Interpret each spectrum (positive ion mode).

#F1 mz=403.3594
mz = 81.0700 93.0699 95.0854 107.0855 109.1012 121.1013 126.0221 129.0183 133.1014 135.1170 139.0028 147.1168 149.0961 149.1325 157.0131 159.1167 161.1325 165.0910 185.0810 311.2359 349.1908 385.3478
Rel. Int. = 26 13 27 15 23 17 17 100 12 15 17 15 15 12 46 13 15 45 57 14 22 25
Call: Tentative composition C27H47O2+. The call may need more than this one scan. Observed at 5.6 min.
Fragment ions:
385.3478: C27H45O+ (H2O lost)
165.0910: C10H13O2+
161.1325: C12H17+
159.1167: C12H15+
149.1325: C11H17+
149.0961: C10H13O+
147.1168: C11H15+
135.1170: C10H15+
133.1014: C10H13+
121.1013: C9H13+
109.1012: C8H13+
107.0855: C8H11+
95.0854: C7H11+
93.0699: C7H9+
81.0700: C6H9+

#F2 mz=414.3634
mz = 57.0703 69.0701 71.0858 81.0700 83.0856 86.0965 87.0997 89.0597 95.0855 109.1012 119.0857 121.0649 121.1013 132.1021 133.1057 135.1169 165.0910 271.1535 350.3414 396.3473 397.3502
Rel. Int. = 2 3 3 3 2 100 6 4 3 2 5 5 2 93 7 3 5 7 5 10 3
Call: By mass alone: 119.0857 C9H11+, 86.0965 C5H12N+. No confident formula. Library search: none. Observed at 5.5 min.

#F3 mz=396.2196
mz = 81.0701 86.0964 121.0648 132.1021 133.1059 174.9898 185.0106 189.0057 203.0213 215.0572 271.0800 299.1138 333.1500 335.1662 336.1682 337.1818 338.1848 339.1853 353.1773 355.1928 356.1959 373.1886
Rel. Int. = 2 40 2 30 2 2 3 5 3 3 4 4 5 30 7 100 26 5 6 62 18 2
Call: Tentative formulas, best first: C21H34NO4S+ (73% of fragment height); C24H30NO4+ (82% of fragment height). If right, neutral C21H33NO4S, [M+H]+. Under C21H34NO4S+: fragments: 355.1928 C19H31O4S+, 353.1773 C19H29O4S+, 337.1818 C19H29O3S+, 335.1662 C19H27O3S+, 333.1500 C19H25O3S+, 132.1021 C6H14NO2+, 86.0964 C5H12N+. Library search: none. Observed at 5.5 min.

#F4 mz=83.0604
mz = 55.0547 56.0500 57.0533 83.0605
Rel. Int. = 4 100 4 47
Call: C4H7N2+; most likely C4H6N2 as [M+H]+. No structure assigned. Observed at 5.5 min.
Fragment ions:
83.0605: C4H7N2+ (precursor)
56.0500: C3H6N+ (HCN lost)
Candidates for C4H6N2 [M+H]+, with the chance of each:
Fomepizole, Cc1cn[nH]c1 29%
4-methylimidazole, Cc1cnc[nH]1 8%
1-Methylimidazole, Cn1ccnc1 8%
2-Methylimidazole, Cc1ncc[nH]1 4%
not listed 51%

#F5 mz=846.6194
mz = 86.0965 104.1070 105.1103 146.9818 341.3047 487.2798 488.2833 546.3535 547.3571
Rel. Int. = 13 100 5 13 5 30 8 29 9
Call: By mass alone: 104.1070 C5H14NO+, 86.0965 C5H12N+. No confident formula. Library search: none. Observed at 5.5 min.

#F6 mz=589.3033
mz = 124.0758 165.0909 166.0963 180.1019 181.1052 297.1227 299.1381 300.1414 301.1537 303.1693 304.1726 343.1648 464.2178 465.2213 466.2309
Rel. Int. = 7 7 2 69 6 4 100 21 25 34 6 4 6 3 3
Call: [M+H]+ of C33H40N4O6; a weak lead is C=CC1=C(C)C(Cc2[nH]c(Cc3[nH]c(C=C4NC(=O)C(C)=C4CC)c(C)c3CCC(=O)O)c(CCC(=O)O)c2C)NC1=O or something close to it. Likely class: Tetrapyrroles and derivatives. Observed at 5.5 min.
Fragment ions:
464.2178: C26H30N3O5+
303.1693: C17H23N2O3+
301.1537: C17H21N2O3+
299.1381: C17H19N2O3+
180.1019: C10H14NO2+
165.0909: C10H13O2+
124.0758: C7H10NO+

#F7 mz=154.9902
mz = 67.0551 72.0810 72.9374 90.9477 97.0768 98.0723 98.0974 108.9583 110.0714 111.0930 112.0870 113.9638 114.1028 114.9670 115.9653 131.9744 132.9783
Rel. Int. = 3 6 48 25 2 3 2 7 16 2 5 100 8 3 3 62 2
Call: Likely inorganic or metal-containing ion. Observed at 5.5 min.

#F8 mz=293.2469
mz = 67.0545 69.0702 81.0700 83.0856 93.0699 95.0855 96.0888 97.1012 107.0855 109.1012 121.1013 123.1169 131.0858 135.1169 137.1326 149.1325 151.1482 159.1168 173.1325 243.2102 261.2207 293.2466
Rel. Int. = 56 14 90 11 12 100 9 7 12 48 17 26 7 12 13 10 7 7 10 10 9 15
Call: Tentatively the lipid FA 18:3 methyl ester (C19H32O2, [M+H]+). Observed at 5.6 min.
Fragment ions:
293.2466: C19H33O2+ (precursor)
261.2207: C18H29O+ (CH4O lost)
243.2102: C18H27+ (CH6O2 lost)
159.1168: C12H15+
151.1482: C11H19+
149.1325: C11H17+
137.1326: C10H17+
135.1169: C10H15+
131.0858: C10H11+
123.1169: C9H15+
121.1013: C9H13+
109.1012: C8H13+
107.0855: C8H11+
97.1012: C7H13+
95.0855: C7H11+
93.0699: C7H9+
83.0856: C6H11+
81.0700: C6H9+
69.0702: C5H9+
67.0545: C5H7+

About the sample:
Organism or sample type: Mus musculus
Mass spectrometer: Q-Exactive
Preparation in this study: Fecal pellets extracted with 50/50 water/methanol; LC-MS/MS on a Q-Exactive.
This injection: treatment: room air control; latitude and longitude as deposited: 32.84 N, 117.26 W; dose: 6 weeks; genotype: LDLR knockout; medium: high-fat diet; cage: 7; setting: On counter; material: feces; time: collection 3; extract: 50/50 water/methanol
Project: Mouse Fecal Metabolites
Tags: Mouse, Fecal, Feces
